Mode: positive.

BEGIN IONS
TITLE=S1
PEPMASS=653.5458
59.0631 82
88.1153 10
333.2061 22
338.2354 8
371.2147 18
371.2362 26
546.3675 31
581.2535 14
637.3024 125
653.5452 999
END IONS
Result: Composition C38H73N2O6+; not identified further. This ion alone may not settle the call. RT 2.5 min.

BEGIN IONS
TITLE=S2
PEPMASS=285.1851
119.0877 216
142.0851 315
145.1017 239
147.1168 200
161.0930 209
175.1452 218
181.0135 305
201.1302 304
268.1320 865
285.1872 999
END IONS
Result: Ion formula probably C19H25O2+. A better scan would help confirm this. RT 2.7 min.

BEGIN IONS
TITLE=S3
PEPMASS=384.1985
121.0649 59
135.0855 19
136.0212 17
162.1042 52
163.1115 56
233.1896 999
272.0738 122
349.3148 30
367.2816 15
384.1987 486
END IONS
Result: Ion formula probably C23H30NO2S+. Estimated probability 0.66. RT 2.0 min.
Assigned peaks: m/z 121.0649 C8H9O+ | m/z 163.1115 C11H15O+ | m/z 233.1896 C16H25O+ | m/z 272.0738 C15H14NO2S+ | m/z 384.1987 precursor

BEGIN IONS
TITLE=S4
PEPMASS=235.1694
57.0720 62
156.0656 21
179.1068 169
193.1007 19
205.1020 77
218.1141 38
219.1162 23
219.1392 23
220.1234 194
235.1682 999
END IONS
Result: Composition C15H23O2+; not identified further. RT 2.4 min.

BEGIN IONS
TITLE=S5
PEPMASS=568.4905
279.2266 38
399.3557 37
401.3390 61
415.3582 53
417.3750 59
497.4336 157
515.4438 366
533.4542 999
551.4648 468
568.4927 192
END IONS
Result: Ion formula probably C34H66NO5+. Estimated probability 0.58. RT 2.8 min.
Assigned peaks: m/z 497.4336 C34H57O2+ (loss of H9NO3) | m/z 515.4438 C34H59O3+ (loss of 2 H2O + NH3) | m/z 533.4542 C34H61O4+ (loss of H2O + NH3) | m/z 551.4648 C34H63O5+ (loss of NH3) | m/z 568.4927 precursor

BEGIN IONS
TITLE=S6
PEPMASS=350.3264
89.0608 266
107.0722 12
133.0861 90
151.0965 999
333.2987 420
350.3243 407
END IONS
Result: [M+NH4]+ of C19H40O4; a weak lead is 2-[2-(2-tridecoxyethoxy)ethoxy]ethanol, CCCCCCCCCCCCCOCCOCCOCCO or something close to it. Likely class: Organooxygen compounds. Estimated probability 0.51. RT 2.2 min.
Assigned peaks: m/z 151.0965 C6H15O4+ | m/z 333.2987 C19H41O4+ (loss of NH3) | m/z 350.3243 precursor
Ranked candidates for C19H40O4 [M+NH4]+: 51% 2-[2-(2-tridecoxyethoxy)ethoxy]ethanol, CCCCCCCCCCCCCOCCOCCOCCO | 49% other

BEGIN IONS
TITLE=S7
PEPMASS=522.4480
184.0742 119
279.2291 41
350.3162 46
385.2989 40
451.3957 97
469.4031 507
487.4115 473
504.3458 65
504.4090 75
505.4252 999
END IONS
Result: Precursor loses NH3 to 505.4252, H2O + NH3 to 487.4115. Ranked ion formulas (unconfirmed): C32H60NO4+, score 0.48; C27H60N3O6+, score 0.19. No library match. RT 2.8 min.

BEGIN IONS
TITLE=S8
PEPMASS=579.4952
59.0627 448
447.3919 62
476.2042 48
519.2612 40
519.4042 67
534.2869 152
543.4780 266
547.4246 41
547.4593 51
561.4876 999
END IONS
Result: Precursor loses H2O to 561.4876, 2 H2O to 543.4780. No formula scored well. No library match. RT 2.9 min.

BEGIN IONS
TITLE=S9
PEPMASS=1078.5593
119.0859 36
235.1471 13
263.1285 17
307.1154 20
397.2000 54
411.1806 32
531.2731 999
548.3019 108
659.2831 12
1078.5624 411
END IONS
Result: Ion formula probably C66H80NO12+. This ion alone may not settle the call. Some main peaks are unassigned, so the spectrum may be mixed. RT 2.6 min.

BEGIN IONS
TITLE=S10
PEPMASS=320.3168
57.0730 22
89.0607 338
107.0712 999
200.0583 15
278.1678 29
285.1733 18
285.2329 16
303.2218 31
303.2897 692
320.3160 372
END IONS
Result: [M+NH4]+ of C18H38O3; a weak lead is 2-(2-tetradecoxyethoxy)ethanol, CCCCCCCCCCCCCCOCCOCCO or something close to it. Estimated probability 0.62. RT 2.8 min.
Assigned peaks: m/z 107.0712 C4H11O3+ | m/z 303.2897 C18H39O3+ (loss of NH3) | m/z 320.3160 precursor
Ranked candidates for C18H38O3 [M+NH4]+: 62% 2-(2-tetradecoxyethoxy)ethanol, CCCCCCCCCCCCCCOCCOCCO | 38% other

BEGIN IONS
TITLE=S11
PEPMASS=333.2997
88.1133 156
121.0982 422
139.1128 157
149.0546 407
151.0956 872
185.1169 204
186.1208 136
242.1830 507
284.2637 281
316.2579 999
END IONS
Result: Ion formula probably C19H41O4+. RT 2.3 min.

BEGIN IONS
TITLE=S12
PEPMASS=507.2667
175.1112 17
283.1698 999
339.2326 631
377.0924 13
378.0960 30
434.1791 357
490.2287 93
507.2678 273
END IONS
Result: Ranked ion formulas (unconfirmed): C30H39N2O3S+, score 0.09. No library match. RT 2.2 min.

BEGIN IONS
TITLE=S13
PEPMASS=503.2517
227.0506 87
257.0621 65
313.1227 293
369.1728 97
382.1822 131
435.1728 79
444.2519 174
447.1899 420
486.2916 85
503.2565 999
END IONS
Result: Precursor loses C4H8 to 447.1899. No formula scored well. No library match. RT 2.0 min.

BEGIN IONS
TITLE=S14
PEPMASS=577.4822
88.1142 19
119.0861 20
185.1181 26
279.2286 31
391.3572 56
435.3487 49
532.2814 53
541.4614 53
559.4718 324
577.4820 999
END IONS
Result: Ion formula probably C36H65O5+. This ion alone may not settle the call. Estimated probability 0.82. RT 2.2 min.
Assigned peaks: m/z 119.0861 C9H11+ | m/z 185.1181 C10H17O3+ | m/z 391.3572 C26H47O2+ | m/z 435.3487 C27H47O4+ | m/z 541.4614 C36H61O3+ (loss of 2 H2O) | m/z 559.4718 C36H63O4+ (loss of H2O) | m/z 577.4820 precursor

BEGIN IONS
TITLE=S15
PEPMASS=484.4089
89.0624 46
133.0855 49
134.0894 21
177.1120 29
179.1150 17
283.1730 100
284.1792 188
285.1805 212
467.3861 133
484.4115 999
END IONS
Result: Ion formula probably C25H56NO7+. What was isolated is the M+2 isotope of that ion. RT 2.0 min.

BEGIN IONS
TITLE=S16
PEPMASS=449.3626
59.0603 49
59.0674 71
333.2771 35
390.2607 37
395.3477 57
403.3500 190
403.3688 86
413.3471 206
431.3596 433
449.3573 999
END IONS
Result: Small ions: 59.0603 C2H7N2+. No formula scored well. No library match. RT 2.0 min.

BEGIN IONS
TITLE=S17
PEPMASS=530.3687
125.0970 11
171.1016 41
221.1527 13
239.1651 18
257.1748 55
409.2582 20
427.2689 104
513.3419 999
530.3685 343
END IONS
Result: Likely formula C28H48O8 ([M+NH4]+, ion C28H52NO8+). Estimated probability 0.84. RT 1.9 min.
Assigned peaks: m/z 171.1016 C9H15O3+ | m/z 257.1748 C14H25O4+ | m/z 427.2689 C23H39O7+ | m/z 513.3419 C28H49O8+ (loss of NH3) | m/z 530.3685 precursor
Ranked candidates for C28H48O8 [M+NH4]+: 14% CC1(C)COC(=O)CCCCCCCC(=O)OCC(C)(C)COC(=O)CCCCCCCC(=O)OC1 (in silico) | 86% other

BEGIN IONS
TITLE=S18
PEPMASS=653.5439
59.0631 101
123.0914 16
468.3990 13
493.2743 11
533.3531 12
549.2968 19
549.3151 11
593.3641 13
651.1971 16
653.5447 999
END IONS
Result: Ion formula probably C38H73N2O6+. This ion alone may not settle the call. RT 2.0 min.

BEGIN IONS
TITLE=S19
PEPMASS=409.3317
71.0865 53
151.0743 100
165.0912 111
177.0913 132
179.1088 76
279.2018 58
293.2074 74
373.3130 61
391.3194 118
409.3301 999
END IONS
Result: Precursor loses H2O to 391.3194, 2 H2O to 373.3130. Ranked ion formulas (unconfirmed): C25H45O4+, score 0.92. If right, neutral C25H44O4, [M+H]+. Assuming C25H45O4+: main product ions: 391.3194 C25H43O3+, 373.3130 C25H41O2+, 177.0913 C11H13O2+, 165.0912 C10H13O2+, 151.0743 C9H11O2+, 71.0865 C5H11+. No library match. RT 2.0 min.

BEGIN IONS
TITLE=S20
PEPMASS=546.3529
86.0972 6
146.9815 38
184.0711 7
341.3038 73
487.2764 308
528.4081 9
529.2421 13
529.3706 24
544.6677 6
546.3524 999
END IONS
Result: Likely the lipid LPC 18:0 (C26H54NO7P, [M+Na]+). Estimated probability 0.73. RT 2.3 min.
Assigned peaks: m/z 146.9815 C2H5NaO4P+ | m/z 341.3038 C21H41O3+ | m/z 487.2764 C23H45NaO7P+ (loss of C3H9N) | m/z 546.3524 precursor

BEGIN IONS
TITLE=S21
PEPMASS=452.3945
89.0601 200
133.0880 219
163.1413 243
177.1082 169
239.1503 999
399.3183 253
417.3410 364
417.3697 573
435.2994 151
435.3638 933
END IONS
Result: Composition C24H54NO6+; not identified further. A better scan would help confirm this. RT 2.9 min.

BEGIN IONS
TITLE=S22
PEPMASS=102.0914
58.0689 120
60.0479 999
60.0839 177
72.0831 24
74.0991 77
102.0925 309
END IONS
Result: Ion formula probably C5H12NO+. RT 2.3 min.

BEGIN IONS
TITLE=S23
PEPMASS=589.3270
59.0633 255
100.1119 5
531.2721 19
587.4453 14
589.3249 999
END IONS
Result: Ion formula probably C35H45N2O6+. This ion alone may not settle the call. RT 2.2 min.

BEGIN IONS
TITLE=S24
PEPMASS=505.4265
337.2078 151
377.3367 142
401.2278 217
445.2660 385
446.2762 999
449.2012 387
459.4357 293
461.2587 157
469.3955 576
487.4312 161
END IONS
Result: No formula scored well. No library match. RT 1.9 min.

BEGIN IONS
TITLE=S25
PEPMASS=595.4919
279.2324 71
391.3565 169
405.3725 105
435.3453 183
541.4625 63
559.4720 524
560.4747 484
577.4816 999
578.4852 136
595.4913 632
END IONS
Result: Likely formula C36H66O6 ([M+H]+, ion C36H67O6+). Estimated probability 0.87. RT 2.3 min.
Assigned peaks: m/z 279.2324 C18H31O2+ | m/z 391.3565 C26H47O2+ | m/z 405.3725 C27H49O2+ | m/z 435.3453 C27H47O4+ | m/z 541.4625 C36H61O3+ (loss of 3 H2O) | m/z 559.4720 C36H63O4+ (loss of 2 H2O) | m/z 577.4816 C36H65O5+ (loss of H2O) | m/z 595.4913 precursor

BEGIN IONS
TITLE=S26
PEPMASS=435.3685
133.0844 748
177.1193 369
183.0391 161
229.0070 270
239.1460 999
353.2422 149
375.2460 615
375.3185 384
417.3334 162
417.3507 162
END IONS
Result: Likely formula C24H50O6 ([M+H]+, ion C24H51O6+). RT 2.5 min.

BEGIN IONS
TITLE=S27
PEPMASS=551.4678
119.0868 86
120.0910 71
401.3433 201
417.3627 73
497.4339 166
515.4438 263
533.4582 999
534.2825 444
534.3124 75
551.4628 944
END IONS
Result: Precursor loses H2O to 533.4582, 3 H2O to 497.4339. Small ions: 119.0868 C9H11+. No formula scored well. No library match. RT 2.9 min.

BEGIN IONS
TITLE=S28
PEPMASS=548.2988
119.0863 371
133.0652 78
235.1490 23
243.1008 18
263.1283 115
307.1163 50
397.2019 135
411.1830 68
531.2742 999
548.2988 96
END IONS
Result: Likely formula C33H38O6 ([M+NH4]+, ion C33H42NO6+). Estimated probability 0.90. RT 2.5 min.
Assigned peaks: m/z 119.0863 C9H11+ | m/z 133.0652 C9H9O+ | m/z 263.1283 C15H19O4+ | m/z 307.1163 C16H19O6+ | m/z 397.2019 C24H29O5+ | m/z 411.1830 C24H27O6+ | m/z 531.2742 C33H39O6+ (loss of NH3) | m/z 548.2988 precursor

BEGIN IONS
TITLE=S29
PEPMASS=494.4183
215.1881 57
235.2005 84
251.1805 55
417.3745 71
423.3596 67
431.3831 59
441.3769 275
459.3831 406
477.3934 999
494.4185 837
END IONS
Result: Precursor loses NH3 to 477.3934, H2O + NH3 to 459.3831. No formula scored well. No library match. RT 2.5 min.

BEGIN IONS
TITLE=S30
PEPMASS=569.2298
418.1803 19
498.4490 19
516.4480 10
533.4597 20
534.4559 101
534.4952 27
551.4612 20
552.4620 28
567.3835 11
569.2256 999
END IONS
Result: Ion formula probably C33H38KO6+. This ion alone may not settle the call. RT 2.6 min.

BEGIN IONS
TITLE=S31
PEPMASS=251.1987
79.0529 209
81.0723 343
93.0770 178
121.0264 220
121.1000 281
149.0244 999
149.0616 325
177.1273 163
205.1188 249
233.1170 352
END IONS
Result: No formula scored well. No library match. RT 2.2 min.

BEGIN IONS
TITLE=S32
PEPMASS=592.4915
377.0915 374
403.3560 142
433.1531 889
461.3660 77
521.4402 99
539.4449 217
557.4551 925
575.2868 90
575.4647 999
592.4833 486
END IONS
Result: Likely formula C36H62O5 ([M+NH4]+, ion C36H66NO5+). Estimated probability 0.84. RT 2.8 min.
Assigned peaks: m/z 403.3560 C27H47O2+ | m/z 461.3660 C29H49O4+ | m/z 539.4449 C36H59O3+ (loss of 2 H2O + NH3) | m/z 557.4551 C36H61O4+ (loss of H2O + NH3) | m/z 575.4647 C36H63O5+ (loss of NH3)

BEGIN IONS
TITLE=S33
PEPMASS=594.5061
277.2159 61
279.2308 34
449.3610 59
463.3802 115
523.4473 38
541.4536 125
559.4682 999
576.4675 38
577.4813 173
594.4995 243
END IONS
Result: Likely formula C36H64O5 ([M+NH4]+, ion C36H68NO5+). Estimated probability 0.84. RT 2.3 min.
Assigned peaks: m/z 277.2159 C18H29O2+ | m/z 449.3610 C28H49O4+ | m/z 463.3802 C29H51O4+ | m/z 559.4682 C36H63O4+ (loss of H2O + NH3) | m/z 577.4813 C36H65O5+ (loss of NH3)

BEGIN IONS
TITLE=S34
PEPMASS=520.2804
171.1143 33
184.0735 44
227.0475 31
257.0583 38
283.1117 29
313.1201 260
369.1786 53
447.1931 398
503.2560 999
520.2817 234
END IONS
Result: Precursor loses NH3 to 503.2560. Ranked ion formulas (unconfirmed): C30H38N3O5+, score 0.57. Assuming C30H38N3O5+: main product ions: 503.2560 C30H35N2O5+, 447.1931 C26H27N2O5+, 369.1786 C21H25N2O4+. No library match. RT 2.0 min.

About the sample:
Organism: Homo sapiens
Study design: Postmortem serum from infants who died of Sudden Infant Death Syndrome was compared with control infants by lipidomics. Pooled plasma, experiment pool and lipid standard runs serve as quality and reference samples.
Material: postmortem serum
Clinical group: Sudden Infant Death Syndrome
Method: positive mode
Title: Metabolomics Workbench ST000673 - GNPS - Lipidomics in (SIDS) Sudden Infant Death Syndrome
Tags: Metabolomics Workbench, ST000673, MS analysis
